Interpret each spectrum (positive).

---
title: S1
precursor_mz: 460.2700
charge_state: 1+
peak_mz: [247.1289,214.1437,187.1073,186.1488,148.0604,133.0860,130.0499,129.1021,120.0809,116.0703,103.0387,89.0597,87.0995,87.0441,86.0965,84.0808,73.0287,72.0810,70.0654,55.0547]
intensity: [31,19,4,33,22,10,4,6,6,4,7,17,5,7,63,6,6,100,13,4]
Low-mass fragments fit 133.0860 C6H13O3+, 120.0809 C8H10N+, 103.0387 C4H7O3+, 89.0597 C4H9O2+, 87.0441 C4H7O2+, 86.0965 C5H12N+, 84.0808 C5H10N+, 73.0287 C3H5O2+, 72.0810 C4H10N+, 70.0654 C4H8N+. Commonly read as 89.0597 (polyethylene glycol unit), 86.0965 (leucine or isoleucine immonium), though other structures fit. It comes off at 147 s.

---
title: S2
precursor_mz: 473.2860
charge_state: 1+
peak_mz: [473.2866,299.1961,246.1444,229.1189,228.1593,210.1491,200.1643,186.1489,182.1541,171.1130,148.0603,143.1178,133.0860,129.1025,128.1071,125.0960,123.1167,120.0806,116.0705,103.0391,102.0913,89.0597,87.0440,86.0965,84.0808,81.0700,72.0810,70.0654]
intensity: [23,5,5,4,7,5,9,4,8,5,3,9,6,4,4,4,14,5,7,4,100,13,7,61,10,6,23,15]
Ranked ion formulas (unconfirmed): C23H41N2O8+ 0.33. Low-mass fragments fit 133.0860 C6H13O3+, 123.1167 C9H15+, 116.0705 C5H10NO2+, 89.0597 C4H9O2+, 87.0440 C4H7O2+, 86.0965 C5H12N+, 84.0808 C5H10N+, 81.0700 C6H9+, 72.0810 C4H10N+, 70.0654 C4H8N+. Commonly read as 86.0965 (leucine or isoleucine immonium), 70.0654 (proline immonium), though other structures fit. It comes off at 149 s.

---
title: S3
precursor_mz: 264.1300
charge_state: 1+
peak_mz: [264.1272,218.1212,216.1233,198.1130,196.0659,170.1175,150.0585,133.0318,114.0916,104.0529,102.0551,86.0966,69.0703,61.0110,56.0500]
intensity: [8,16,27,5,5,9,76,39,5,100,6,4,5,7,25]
Low-mass fragments fit 102.0551 C4H8NO2+, 56.0500 C3H6N+. It comes off at 151 s.

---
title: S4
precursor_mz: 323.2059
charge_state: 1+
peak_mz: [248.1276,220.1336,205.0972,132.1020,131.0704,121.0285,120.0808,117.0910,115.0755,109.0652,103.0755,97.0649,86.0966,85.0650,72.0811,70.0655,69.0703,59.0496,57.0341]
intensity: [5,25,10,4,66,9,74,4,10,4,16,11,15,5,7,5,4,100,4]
Low-mass fragments fit 131.0704 C6H11O3+, 120.0808 C8H10N+, 115.0755 C6H11O2+, 103.0755 C5H11O2+, 97.0649 C6H9O+, 86.0966 C5H12N+, 72.0811 C4H10N+, 59.0496 C3H7O+. Commonly read as 120.0808 (phenylalanine immonium), 86.0966 (leucine or isoleucine immonium), though other structures fit. It comes off at 152 s.

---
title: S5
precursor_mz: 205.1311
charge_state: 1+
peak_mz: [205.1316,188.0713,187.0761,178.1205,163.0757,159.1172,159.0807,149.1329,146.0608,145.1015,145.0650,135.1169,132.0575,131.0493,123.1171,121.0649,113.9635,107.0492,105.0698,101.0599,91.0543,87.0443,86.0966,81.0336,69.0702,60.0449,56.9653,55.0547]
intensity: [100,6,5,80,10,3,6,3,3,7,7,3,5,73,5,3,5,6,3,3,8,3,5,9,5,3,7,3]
label: ["C10H18N2NaO+ precursor",null,null,"C9H17NNaO+ (loss of HCN)",null,null,null,null,null,null,null,null,null,null,"C9H15+ (loss of CH3N2NaO)",null,null,"C7H7O+ (loss of C3H11N2Na)",null,null,"C7H7+",null,"C5H12N+","C5H5O+","C5H9+",null,null,null]
The ion is C10H18N2NaO+. This scan alone may not settle the call. It comes off at 152 s.

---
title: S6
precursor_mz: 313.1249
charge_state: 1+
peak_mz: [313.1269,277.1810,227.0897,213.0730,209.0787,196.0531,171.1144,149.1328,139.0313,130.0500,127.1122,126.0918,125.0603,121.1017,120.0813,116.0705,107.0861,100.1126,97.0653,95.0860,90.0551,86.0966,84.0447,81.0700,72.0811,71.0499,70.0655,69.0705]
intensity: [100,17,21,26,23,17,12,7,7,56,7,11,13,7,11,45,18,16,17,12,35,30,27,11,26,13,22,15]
Low-mass fragments fit 149.1328 C11H17+, 130.0500 C5H8NO3+, 127.1122 C8H15O+, 125.0603 C7H9O2+, 121.1017 C9H13+, 116.0705 C5H10NO2+, 107.0861 C8H11+, 100.1126 C6H14N+, 97.0653 C6H9O+, 95.0860 C7H11+, 90.0551 C3H8NO2+, 86.0966 C5H12N+, 84.0447 C4H6NO+, 81.0700 C6H9+, 72.0811 C4H10N+, 71.0499 C4H7O+, 70.0655 C4H8N+, 69.0705 C5H9+. Commonly read as 86.0966 (leucine or isoleucine immonium), 84.0447 (glutamate or glutamine fragment), 70.0655 (proline immonium), though other structures fit. It comes off at 153 s.

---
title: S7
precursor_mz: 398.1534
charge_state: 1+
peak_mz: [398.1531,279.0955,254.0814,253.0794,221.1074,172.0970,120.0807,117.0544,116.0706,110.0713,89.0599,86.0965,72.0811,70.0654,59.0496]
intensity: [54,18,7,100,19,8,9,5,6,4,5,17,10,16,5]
label: ["C21H24N3O3S+ precursor","C17H15N2S+",null,"C15H13N2S+","C15H13N2+","C8H14NO3+","C8H10N+","C5H9O3+","C5H10NO2+","C5H8N3+",null,"C5H12N+","C4H10N+","C4H8N+","C3H7O+"]
[M+H]+ of C21H23N3O3S; a weak lead is O=C(O)COCCN1CCN(C2=Nc3ccccc3Sc3ccccc32)CC1 or something close to it. It comes off at 153 s.
Ranked candidates for C21H23N3O3S [M+H]+: O=C(O)COCCN1CCN(C2=Nc3ccccc3Sc3ccccc32)CC1 (0.39); other (0.61)

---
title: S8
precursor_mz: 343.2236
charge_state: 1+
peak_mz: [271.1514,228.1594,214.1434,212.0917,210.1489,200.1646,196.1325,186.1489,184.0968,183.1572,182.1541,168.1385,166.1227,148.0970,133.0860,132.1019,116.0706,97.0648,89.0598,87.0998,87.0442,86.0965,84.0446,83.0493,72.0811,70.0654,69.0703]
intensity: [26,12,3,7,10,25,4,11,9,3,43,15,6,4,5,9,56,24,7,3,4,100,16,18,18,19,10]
label: [null,"C12H22NO3+",null,"C10H14NO4+","C12H20NO2+","C11H22NO2+","C11H18NO2+","C10H20NO2+","C9H14NO3+",null,"C11H20NO+","C10H18NO+","C10H16NO+","C6H14NO3+",null,"C6H14NO2+","C5H10NO2+","C6H9O+",null,null,null,"C5H12N+","C4H6NO+","C5H7O+","C4H10N+","C4H8N+","C5H9+"]
C17H31N2O5+; most likely C17H30N2O5 as [M+H]+. No structure assigned. Likely class: Carboxylic acids and derivatives. It comes off at 153 s.

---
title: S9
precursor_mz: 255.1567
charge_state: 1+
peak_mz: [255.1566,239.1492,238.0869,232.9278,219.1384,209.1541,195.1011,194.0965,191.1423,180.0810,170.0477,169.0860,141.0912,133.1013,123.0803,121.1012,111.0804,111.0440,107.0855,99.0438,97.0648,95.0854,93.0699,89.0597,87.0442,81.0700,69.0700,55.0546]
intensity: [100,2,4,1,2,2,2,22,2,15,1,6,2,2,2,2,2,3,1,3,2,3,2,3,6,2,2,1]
Low-mass fragments fit 89.0597 C4H9O2+, 87.0442 C4H7O2+, 69.0700 C5H9+. It comes off at 154 s.

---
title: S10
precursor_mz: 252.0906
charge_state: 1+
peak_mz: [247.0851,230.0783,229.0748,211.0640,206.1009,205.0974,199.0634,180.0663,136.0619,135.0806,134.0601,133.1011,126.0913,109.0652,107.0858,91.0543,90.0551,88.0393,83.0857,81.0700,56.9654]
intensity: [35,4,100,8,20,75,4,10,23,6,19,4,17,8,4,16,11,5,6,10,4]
Low-mass fragments fit 135.0806 C9H11O+, 126.0913 C7H12NO+, 109.0652 C7H9O+, 91.0543 C7H7+, 90.0551 C3H8NO2+, 83.0857 C6H11+, 81.0700 C6H9+. Commonly read as 91.0543 (benzyl or tropylium), though other structures fit. It comes off at 154 s.

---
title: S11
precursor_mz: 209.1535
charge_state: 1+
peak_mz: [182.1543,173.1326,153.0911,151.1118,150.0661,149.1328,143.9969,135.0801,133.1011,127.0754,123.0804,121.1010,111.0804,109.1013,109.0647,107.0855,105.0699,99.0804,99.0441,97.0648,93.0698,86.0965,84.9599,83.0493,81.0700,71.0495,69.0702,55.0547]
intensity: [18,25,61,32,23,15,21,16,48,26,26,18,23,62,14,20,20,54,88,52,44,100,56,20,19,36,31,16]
Mass differences fit 2 H2O to 173.1326, C4H8 to 153.0911, C2H4O2 to 149.1328. Low-mass fragments fit 151.1118 C10H15O+, 149.1328 C11H17+, 133.1011 C10H13+, 127.0754 C7H11O2+, 123.0804 C8H11O+, 121.1010 C9H13+, 111.0804 C7H11O+, 109.1013 C8H13+, 107.0855 C8H11+, 105.0699 C8H9+, 99.0441 C5H7O2+, 97.0648 C6H9O+, 93.0698 C7H9+, 86.0965 C5H12N+, 83.0493 C5H7O+, 81.0700 C6H9+, 71.0495 C4H7O+, 69.0702 C5H9+, 55.0547 C4H7+. Commonly read as 86.0965 (leucine or isoleucine immonium), though other structures fit. It comes off at 157 s.

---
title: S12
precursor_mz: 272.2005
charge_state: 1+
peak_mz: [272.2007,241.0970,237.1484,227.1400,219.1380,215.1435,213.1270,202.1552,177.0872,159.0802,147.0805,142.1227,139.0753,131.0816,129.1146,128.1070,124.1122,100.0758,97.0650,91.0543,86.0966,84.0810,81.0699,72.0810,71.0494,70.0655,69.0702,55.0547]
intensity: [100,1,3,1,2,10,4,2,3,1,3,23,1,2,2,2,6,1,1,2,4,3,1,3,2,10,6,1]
label: ["C18H26NO+ precursor",null,null,null,null,"C15H19O+ (loss of C3H7N)","C15H17O+ (loss of C3H9N)",null,null,"C11H11O+","C10H11O+","C8H16NO+",null,null,null,"C7H14NO+","C8H14N+","C5H10NO+","C6H9O+","C7H7+","C5H12N+","C5H10N+","C6H9+","C4H10N+","C4H7O+","C4H8N+","C5H9+","C4H7+"]
C18H26NO+; most likely C18H25NO as [M+H]+. No structure assigned. It comes off at 158 s.
Ranked candidates for C18H25NO [M+H]+: Dextromethorphan, COc1ccc2c(c1)C13CCCCC1C(C2)N(C)CC3 (0.26); COc1cccc2c1CC1C3CCCCC23CCN1C (0.05); other (0.69)

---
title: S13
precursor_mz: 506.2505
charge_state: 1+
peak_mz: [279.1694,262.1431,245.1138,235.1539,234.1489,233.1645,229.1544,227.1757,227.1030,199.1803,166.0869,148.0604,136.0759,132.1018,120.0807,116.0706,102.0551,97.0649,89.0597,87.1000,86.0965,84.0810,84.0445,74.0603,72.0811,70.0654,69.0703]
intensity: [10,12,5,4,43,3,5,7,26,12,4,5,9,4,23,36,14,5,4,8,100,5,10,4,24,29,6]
Low-mass fragments fit 136.0759 C8H10NO+, 120.0807 C8H10N+, 116.0706 C5H10NO2+, 102.0551 C4H8NO2+, 97.0649 C6H9O+, 86.0965 C5H12N+, 84.0445 C4H6NO+, 72.0811 C4H10N+, 70.0654 C4H8N+, 69.0703 C5H9+. Commonly read as 120.0807 (phenylalanine immonium), 86.0965 (leucine or isoleucine immonium), 70.0654 (proline immonium), though other structures fit. It comes off at 159 s.

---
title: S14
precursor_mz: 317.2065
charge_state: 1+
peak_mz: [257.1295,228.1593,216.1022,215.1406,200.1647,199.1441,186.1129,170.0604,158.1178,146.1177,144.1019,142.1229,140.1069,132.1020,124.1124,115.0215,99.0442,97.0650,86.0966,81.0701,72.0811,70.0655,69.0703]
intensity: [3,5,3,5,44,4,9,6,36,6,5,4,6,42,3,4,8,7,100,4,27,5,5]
label: [null,"C12H22NO3+ (loss of C3H7NO2)",null,null,"C11H22NO2+","C10H19N2O2+","C9H16NO3+","C11H8NO+","C8H16NO2+","C7H16NO2+","C7H14NO2+",null,"C8H14NO+","C6H14NO2+",null,null,"C5H7O2+","C6H9O+","C5H12N+",null,"C4H10N+","C4H8N+","C5H9+"]
Tentative composition C15H29N2O5+. Another ion of the same compound would help confirm this. It comes off at 160 s.

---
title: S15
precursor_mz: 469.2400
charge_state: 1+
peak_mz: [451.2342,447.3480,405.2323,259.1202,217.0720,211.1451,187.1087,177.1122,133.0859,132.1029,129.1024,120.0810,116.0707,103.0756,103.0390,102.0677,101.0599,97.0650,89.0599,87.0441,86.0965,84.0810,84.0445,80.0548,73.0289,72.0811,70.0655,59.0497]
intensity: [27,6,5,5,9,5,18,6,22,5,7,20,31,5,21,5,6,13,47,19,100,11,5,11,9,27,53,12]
Ranked ion formulas (unconfirmed): C19H37N2O11+ 0.10. Low-mass fragments fit 129.1024 C6H13N2O+, 120.0810 C8H10N+, 116.0707 C5H10NO2+, 103.0390 C4H7O3+, 101.0599 C5H9O2+, 97.0650 C6H9O+, 89.0599 C4H9O2+, 87.0441 C4H7O2+, 86.0965 C5H12N+, 84.0810 C5H10N+, 84.0445 C4H6NO+, 73.0289 C3H5O2+, 72.0811 C4H10N+, 70.0655 C4H8N+, 59.0497 C3H7O+. Commonly read as 120.0810 (phenylalanine immonium), 89.0599 (polyethylene glycol unit), 86.0965 (leucine or isoleucine immonium), though other structures fit. It comes off at 160 s.

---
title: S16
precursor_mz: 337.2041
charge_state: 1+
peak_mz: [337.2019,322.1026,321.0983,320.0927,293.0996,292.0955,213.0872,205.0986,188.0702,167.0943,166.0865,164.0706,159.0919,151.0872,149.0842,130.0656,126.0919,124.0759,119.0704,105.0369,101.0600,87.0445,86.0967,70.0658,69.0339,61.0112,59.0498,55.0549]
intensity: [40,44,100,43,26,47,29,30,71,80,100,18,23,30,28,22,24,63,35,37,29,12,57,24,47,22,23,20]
Low-mass fragments fit 159.0919 C10H11N2+, 130.0656 C9H8N+, 126.0919 C7H12NO+, 124.0759 C7H10NO+, 119.0704 C5H11O3+, 101.0600 C5H9O2+, 87.0445 C4H7O2+, 86.0967 C5H12N+, 70.0658 C4H8N+, 69.0339 C4H5O+, 59.0498 C3H7O+, 55.0549 C4H7+. Commonly read as 159.0919 (tryptophan immonium), 130.0656 (indole methylene), 86.0967 (leucine or isoleucine immonium), though other structures fit. It comes off at 160 s.

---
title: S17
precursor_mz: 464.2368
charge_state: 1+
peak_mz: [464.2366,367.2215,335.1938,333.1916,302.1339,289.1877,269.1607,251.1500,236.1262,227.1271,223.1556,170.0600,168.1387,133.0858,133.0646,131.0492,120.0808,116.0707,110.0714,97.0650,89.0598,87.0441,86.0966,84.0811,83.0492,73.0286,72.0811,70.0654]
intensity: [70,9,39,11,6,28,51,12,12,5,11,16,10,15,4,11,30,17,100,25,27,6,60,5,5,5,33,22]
Mass differences fit C5H7NO3 to 335.1938. Low-mass fragments fit 168.1387 C10H18NO+, 120.0808 C8H10N+, 116.0707 C5H10NO2+, 97.0650 C6H9O+, 89.0598 C4H9O2+, 87.0441 C4H7O2+, 86.0966 C5H12N+, 72.0811 C4H10N+, 70.0654 C4H8N+. Commonly read as 120.0808 (phenylalanine immonium), 89.0598 (polyethylene glycol unit), 86.0966 (leucine or isoleucine immonium), though other structures fit. It comes off at 160 s.

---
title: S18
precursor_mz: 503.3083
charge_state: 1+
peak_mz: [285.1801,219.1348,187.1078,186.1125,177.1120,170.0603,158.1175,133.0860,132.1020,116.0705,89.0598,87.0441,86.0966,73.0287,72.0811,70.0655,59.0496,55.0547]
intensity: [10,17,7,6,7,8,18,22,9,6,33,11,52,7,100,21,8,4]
Low-mass fragments fit 158.1175 C8H16NO2+, 133.0860 C6H13O3+, 132.1020 C6H14NO2+, 116.0705 C5H10NO2+, 89.0598 C4H9O2+, 87.0441 C4H7O2+, 86.0966 C5H12N+, 73.0287 C3H5O2+, 72.0811 C4H10N+, 70.0655 C4H8N+, 59.0496 C3H7O+. Commonly read as 133.0860 (polyethylene glycol unit), 89.0598 (polyethylene glycol unit), 86.0966 (leucine or isoleucine immonium), though other structures fit. It comes off at 161 s.

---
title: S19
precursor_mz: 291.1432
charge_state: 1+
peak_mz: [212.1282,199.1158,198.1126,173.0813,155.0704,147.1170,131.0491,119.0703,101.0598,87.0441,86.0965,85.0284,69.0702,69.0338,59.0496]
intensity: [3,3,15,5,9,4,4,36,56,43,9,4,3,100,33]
label: [null,null,null,"C8H13O4+","C8H11O3+",null,"C9H7O+","C5H11O3+","C5H9O2+","C4H7O2+",null,null,null,"C4H5O+","C3H7O+"]
Tentatively COC(=O)CC(C)OC(=O)CC(C)OC(=O)CC(C)O (C13H22O7, [M+H]+). Likely class: Carboxylic acids and derivatives. It comes off at 161 s.
Ranked candidates for C13H22O7 [M+H]+: COC(=O)CC(C)OC(=O)CC(C)OC(=O)CC(C)O (0.52); 3-[3-(4-hydroxybutanoyloxy)pentanoyloxy]butanoic acid, CCC(CC(=O)OC(C)CC(=O)O)OC(=O)CCCO (0.04); other (0.44)

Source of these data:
Source given for the study: environmental samples
Acquired on: Q Exactive
Study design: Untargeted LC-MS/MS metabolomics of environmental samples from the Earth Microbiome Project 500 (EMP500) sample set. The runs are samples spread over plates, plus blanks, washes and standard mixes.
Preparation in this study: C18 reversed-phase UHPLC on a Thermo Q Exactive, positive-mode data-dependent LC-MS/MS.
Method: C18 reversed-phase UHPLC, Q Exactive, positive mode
Dataset: EMP 500 Metabolomics
